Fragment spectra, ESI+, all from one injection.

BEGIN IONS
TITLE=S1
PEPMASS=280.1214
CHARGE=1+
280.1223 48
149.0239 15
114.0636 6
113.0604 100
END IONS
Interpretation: Fragments with one fitting formula: 113.0604 C6H9O2+. No formula scored well. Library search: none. Retention 33.3 min.

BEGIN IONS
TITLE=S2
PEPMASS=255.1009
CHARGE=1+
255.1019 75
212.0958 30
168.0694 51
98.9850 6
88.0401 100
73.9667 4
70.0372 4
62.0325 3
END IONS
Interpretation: Fragments with one fitting formula: 88.0401 C3H6NO2+. No formula scored well. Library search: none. Retention 33.3 min.

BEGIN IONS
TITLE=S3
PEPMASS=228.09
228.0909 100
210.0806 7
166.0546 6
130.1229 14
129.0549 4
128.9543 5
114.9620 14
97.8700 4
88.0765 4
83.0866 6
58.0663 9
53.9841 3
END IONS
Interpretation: Fragments with one fitting formula: 88.0765 C4H10NO+, 83.0866 C6H11+. No formula scored well. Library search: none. Retention 33.5 min.

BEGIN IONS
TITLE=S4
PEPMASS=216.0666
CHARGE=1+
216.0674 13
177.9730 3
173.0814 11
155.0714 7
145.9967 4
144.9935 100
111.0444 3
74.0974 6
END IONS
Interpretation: No formula scored well. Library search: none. Retention 33.6 min.

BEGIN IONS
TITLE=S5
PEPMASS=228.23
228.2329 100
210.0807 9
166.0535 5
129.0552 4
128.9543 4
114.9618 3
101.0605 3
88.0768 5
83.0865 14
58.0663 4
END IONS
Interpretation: No formula scored well. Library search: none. Retention 33.6 min.

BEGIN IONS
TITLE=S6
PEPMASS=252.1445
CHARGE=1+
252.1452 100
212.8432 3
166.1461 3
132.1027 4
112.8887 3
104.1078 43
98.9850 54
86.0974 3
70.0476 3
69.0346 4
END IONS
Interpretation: Fragments with one fitting formula: 132.1027 C6H14NO2+, 104.1078 C5H14NO+, 86.0974 C5H12N+, 69.0346 C4H5O+. Possible markers: 104.1078 (choline). No formula scored well. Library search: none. Retention 33.6 min.

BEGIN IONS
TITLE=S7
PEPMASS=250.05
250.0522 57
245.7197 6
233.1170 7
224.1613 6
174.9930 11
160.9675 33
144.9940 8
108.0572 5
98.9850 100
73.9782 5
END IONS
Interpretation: Likely inorganic or metal-containing ion. Estimated probability 0.80. Retention 33.8 min.

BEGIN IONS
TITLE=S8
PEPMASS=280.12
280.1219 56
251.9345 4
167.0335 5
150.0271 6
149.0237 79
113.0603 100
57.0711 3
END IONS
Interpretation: Fragments with one fitting formula: 113.0603 C6H9O2+. No formula scored well. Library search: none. Retention 33.8 min.

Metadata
Mass spectrometer: Q Exactive
Study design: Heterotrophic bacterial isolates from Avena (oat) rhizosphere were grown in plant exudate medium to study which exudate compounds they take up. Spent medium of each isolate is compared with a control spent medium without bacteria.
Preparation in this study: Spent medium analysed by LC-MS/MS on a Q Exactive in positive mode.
Sample: treatment: no bacteria (control); material: spent medium; method: Q Exactive, positive mode, LC-MS/MS; run type: medium control
Study: Avena isolates exudates uptake
